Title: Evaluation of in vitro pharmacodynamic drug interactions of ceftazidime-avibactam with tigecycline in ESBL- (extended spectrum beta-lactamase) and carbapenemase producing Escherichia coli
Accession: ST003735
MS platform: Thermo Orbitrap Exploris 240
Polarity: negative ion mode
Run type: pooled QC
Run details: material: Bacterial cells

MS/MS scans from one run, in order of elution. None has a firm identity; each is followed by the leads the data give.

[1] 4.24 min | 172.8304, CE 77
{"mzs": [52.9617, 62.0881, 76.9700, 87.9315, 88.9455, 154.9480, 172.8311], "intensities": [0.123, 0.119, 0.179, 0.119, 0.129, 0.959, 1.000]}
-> Reads as inorganic or metal-containing ion.

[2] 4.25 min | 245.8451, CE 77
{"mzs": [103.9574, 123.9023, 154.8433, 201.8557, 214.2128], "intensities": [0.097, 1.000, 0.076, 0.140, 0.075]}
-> Reads as inorganic or metal-containing ion.

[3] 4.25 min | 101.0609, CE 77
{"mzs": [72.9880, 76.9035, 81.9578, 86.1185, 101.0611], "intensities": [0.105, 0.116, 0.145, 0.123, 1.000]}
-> Ion formula C5H9O2-; adduct and structure open.

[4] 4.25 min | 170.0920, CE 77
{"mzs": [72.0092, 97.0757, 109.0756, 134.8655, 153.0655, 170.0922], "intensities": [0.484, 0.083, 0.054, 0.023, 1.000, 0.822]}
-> Precursor loses NH3 to 153.0655.

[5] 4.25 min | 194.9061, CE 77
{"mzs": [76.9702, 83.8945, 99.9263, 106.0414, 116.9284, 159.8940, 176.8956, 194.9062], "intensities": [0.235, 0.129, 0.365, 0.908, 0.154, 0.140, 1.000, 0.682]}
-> Reads as inorganic or metal-containing ion. The spectrum may be mixed.

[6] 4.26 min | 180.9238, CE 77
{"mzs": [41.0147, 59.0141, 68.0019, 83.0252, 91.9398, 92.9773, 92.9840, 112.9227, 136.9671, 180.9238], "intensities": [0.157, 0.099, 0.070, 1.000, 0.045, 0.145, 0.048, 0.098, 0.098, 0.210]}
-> No annotation.

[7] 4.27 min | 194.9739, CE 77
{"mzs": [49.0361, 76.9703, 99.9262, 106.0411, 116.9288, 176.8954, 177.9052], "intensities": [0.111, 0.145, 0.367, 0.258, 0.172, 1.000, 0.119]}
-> Reads as inorganic or metal-containing ion. The spectrum may be mixed.

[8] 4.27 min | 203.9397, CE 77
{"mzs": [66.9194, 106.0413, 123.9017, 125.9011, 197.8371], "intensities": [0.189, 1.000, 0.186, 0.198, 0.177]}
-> Reads as inorganic or metal-containing ion.

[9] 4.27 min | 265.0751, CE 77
{"mzs": [59.0140, 85.0296, 96.9606, 186.1602, 258.1209], "intensities": [1.000, 0.088, 0.240, 0.070, 0.069], "ann": ["C2H3O2-", "C4H5O2-", "HO4S-", "", ""]}
-> Likely formula C10H18O6S ([M-H]-, ion C10H17O6S-). A better scan would help confirm this.

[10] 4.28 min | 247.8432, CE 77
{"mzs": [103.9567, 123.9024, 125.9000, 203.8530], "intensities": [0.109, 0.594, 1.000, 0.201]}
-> Reads as inorganic or metal-containing ion.

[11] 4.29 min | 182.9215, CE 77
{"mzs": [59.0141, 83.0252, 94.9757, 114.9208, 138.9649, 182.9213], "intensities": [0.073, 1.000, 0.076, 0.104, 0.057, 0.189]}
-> Unassigned.

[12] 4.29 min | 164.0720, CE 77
{"mzs": [66.0098, 72.0093, 147.0457, 161.0864, 164.0723], "intensities": [0.307, 0.597, 1.000, 0.244, 0.597], "ann": ["", "C2H2NO2- loss of C7H8", "C9H7O2- loss of NH3", "", "precursor"]}
-> Tentatively Phenylalanine, NC(Cc1ccccc1)C(=O)O or a related isomer (C9H11NO2, [M-H]-).
Possible structures for C9H11NO2 [M-H]- (probability): 0.47 Phenylalanine, NC(Cc1ccccc1)C(=O)O; 0.53 none of these

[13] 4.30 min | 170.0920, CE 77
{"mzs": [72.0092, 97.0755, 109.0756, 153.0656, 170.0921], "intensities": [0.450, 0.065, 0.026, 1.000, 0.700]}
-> Precursor loses NH3 to 153.0656.

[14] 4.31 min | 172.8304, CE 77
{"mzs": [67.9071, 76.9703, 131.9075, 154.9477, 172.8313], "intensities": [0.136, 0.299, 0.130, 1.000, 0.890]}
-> Reads as inorganic or metal-containing ion.

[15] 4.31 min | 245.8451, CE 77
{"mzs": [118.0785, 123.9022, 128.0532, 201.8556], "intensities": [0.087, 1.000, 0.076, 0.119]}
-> Reads as inorganic or metal-containing ion.
